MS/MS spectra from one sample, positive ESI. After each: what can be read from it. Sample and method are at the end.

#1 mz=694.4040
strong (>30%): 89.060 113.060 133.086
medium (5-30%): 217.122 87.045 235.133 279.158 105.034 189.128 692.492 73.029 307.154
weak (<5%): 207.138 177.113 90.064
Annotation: Tentative composition C33H60NO14+. The call may need more than this one scan. Confidence 0.56. Observed at 12.7 min.

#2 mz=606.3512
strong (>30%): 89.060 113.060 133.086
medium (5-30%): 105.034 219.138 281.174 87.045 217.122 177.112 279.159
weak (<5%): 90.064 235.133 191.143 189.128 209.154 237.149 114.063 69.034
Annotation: By mass alone: 113.060 C6H9O2+, 89.060 C4H9O2+, 87.045 C4H7O2+. Candidate ion formulas, none certain: C29H52NO12+, score 0.21. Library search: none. Observed at 12.9 min.

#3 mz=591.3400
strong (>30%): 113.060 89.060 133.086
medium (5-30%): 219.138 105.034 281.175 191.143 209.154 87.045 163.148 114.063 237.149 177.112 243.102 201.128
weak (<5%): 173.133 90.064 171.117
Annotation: By mass alone: 163.148 C12H19+, 113.060 C6H9O2+, 89.060 C4H9O2+, 87.045 C4H7O2+. Candidate ion formulas, none certain: C29H51O12+, score 0.33. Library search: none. Observed at 12.9 min.

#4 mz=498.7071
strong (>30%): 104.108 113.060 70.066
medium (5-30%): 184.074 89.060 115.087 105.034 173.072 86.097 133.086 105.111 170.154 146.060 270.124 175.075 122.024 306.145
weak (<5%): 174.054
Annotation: By mass alone: 115.087 C5H11N2O+, 113.060 C6H9O2+, 104.108 C5H14NO+, 89.060 C4H9O2+, 70.066 C4H8N+. Formula: undetermined. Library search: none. Observed at 13.0 min.

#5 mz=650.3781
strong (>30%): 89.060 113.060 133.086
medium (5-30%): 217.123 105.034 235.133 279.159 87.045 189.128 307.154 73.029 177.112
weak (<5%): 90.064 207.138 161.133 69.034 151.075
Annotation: By mass alone: 113.060 C6H9O2+, 89.060 C4H9O2+, 87.045 C4H7O2+, 73.029 C3H5O2+. Candidate ion formulas, none certain: C31H56NO13+, score 0.17. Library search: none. Observed at 12.7 min.

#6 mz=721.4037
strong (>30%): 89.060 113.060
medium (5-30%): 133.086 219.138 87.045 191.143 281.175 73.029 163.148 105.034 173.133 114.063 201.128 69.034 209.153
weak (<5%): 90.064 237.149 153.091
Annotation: By mass alone: 163.148 C12H19+, 113.060 C6H9O2+, 89.060 C4H9O2+, 87.045 C4H7O2+, 73.029 C3H5O2+. Candidate ion formulas, none certain: C35H61O15+, score 0.33. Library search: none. Observed at 12.7 min.

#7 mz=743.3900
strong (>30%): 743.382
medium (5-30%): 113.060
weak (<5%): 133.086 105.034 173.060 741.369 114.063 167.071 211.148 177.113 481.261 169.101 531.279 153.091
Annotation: By mass alone: 113.060 C6H9O2+. Candidate ion formulas, none certain: C41H56N2NaO9+, score 0.10. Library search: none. Observed at 12.7 min.

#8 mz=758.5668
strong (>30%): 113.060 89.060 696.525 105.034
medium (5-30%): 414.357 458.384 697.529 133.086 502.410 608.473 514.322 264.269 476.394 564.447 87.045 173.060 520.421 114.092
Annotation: By mass alone: 113.060 C6H9O2+, 89.060 C4H9O2+, 87.045 C4H7O2+. Formula: undetermined. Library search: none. Observed at 12.7 min.

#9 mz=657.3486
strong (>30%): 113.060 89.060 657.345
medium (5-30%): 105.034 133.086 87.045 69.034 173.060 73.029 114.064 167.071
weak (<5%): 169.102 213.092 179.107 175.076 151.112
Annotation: Candidate ion formulas, none certain: C33H53O13+, score 0.71. Assuming C33H53O13+: main product ions: 113.060 C6H9O2+, 105.034 C7H5O+, 89.060 C4H9O2+, 87.045 C4H7O2+. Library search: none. Observed at 13.0 min.

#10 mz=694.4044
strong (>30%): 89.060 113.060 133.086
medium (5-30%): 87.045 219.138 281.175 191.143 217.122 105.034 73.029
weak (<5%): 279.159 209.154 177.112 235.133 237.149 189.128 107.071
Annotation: By mass alone: 113.060 C6H9O2+, 89.060 C4H9O2+, 87.045 C4H7O2+, 73.029 C3H5O2+. Candidate ion formulas, none certain: C33H60NO14+, score 0.16. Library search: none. Observed at 12.8 min.

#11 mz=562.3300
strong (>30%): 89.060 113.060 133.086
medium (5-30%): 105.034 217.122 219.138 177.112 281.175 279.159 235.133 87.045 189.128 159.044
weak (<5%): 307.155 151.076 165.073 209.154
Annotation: By mass alone: 113.060 C6H9O2+, 89.060 C4H9O2+, 87.045 C4H7O2+. Formula: undetermined. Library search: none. Observed at 13.0 min.

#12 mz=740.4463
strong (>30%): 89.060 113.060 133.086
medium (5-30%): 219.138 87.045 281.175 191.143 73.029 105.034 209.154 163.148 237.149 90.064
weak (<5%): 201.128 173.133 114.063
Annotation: By mass alone: 163.148 C12H19+, 113.060 C6H9O2+, 89.060 C4H9O2+, 87.045 C4H7O2+, 73.029 C3H5O2+. Candidate ion formulas, none certain: C35H66NO15+, score 0.20. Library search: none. Observed at 12.8 min.

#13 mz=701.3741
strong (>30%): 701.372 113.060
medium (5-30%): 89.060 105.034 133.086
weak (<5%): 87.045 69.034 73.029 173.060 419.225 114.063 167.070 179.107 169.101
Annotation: By mass alone: 113.060 C6H9O2+, 89.060 C4H9O2+, 87.045 C4H7O2+, 73.029 C3H5O2+, 69.034 C4H5O+. Candidate ion formulas, none certain: C33H58NaO14+, score 0.16. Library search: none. Observed at 12.8 min.

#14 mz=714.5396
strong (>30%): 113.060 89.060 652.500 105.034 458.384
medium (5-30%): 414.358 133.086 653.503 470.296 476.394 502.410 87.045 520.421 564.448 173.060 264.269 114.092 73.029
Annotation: By mass alone: 114.092 C6H12NO+, 113.060 C6H9O2+, 89.060 C4H9O2+, 87.045 C4H7O2+, 73.029 C3H5O2+. Formula: undetermined. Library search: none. Observed at 12.7 min.

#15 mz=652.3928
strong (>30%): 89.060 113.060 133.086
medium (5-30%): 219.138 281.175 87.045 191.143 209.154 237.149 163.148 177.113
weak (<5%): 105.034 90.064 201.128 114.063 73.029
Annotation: By mass alone: 163.148 C12H19+, 113.060 C6H9O2+, 89.060 C4H9O2+, 87.045 C4H7O2+. Candidate ion formulas, none certain: C31H58NO13+, score 0.32. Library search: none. Observed at 12.9 min.

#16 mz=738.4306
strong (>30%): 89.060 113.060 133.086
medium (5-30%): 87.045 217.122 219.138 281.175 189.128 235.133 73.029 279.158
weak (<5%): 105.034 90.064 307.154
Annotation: By mass alone: 113.060 C6H9O2+, 89.060 C4H9O2+, 87.045 C4H7O2+, 73.029 C3H5O2+. Candidate ion formulas, none certain: C35H64NO15+, score 0.15. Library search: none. Observed at 12.7 min.

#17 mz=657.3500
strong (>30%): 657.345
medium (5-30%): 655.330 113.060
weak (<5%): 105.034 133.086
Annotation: By mass alone: 113.060 C6H9O2+. Candidate ion formulas, none certain: C31H54NaO13+, score 0.14. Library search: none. Observed at 12.8 min.

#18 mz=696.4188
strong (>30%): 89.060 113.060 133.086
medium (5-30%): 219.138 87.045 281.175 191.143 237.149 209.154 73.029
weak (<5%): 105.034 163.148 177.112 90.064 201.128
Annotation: Candidate ion formulas, none certain: C33H62NO14+, score 0.55. The first would be C33H58O14 as [M+NH4]+. Assuming C33H62NO14+: assigned ions: 219.138 C14H19O2+, 113.060 C6H9O2+, 89.060 C4H9O2+, 87.045 C4H7O2+. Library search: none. Observed at 12.8 min.

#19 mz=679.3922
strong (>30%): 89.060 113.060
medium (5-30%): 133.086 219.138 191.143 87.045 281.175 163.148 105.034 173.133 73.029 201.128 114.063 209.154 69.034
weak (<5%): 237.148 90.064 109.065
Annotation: Candidate ion formulas, none certain: C33H59O14+, score 0.60. The first would be C33H58O14 as [M+H]+. Assuming C33H59O14+: fragments: 219.138 C14H19O2+, 113.060 C6H9O2+, 89.060 C4H9O2+. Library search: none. Observed at 12.8 min.

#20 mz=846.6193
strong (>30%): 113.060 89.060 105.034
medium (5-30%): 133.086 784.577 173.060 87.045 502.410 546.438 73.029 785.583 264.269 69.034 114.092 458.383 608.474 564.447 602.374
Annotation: By mass alone: 113.060 C6H9O2+, 89.060 C4H9O2+, 87.045 C4H7O2+, 73.029 C3H5O2+, 69.034 C4H5O+. Formula: undetermined. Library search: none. Observed at 12.7 min.

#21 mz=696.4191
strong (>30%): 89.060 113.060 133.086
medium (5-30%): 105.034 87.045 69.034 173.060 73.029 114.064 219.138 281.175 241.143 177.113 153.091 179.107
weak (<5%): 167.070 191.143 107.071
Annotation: By mass alone: 113.060 C6H9O2+, 89.060 C4H9O2+, 87.045 C4H7O2+, 73.029 C3H5O2+, 69.034 C4H5O+. Candidate ion formulas, none certain: C33H62NO14+, score 0.48. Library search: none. Observed at 12.9 min.

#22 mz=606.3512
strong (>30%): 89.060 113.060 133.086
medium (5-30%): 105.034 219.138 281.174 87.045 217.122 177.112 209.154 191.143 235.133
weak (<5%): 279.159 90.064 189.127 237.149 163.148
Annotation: By mass alone: 89.060 C4H9O2+, 87.045 C4H7O2+. Candidate ion formulas, none certain: C29H52NO12+, score 0.17. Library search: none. Observed at 12.9 min.

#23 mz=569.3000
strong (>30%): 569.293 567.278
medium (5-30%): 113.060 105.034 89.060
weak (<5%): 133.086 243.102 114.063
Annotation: By mass alone: 113.060 C6H9O2+, 89.060 C4H9O2+. Formula: undetermined. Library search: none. Observed at 13.0 min.

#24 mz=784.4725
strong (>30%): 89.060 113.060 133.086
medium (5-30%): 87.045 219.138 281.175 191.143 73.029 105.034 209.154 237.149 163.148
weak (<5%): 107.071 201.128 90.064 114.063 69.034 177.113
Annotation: By mass alone: 163.148 C12H19+, 113.060 C6H9O2+, 89.060 C4H9O2+, 87.045 C4H7O2+, 73.029 C3H5O2+. Formula: undetermined. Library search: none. Observed at 12.7 min.

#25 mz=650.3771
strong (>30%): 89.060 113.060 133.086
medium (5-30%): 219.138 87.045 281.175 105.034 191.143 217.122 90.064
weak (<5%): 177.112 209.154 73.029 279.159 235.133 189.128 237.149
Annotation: By mass alone: 113.060 C6H9O2+, 89.060 C4H9O2+, 87.045 C4H7O2+. Candidate ion formulas, none certain: C31H56NO13+, score 0.33. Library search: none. Observed at 12.8 min.

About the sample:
Sample origin: Theonella swinhoei
Acquired on: Q Exactive
Strain: yellow chemotype
Study: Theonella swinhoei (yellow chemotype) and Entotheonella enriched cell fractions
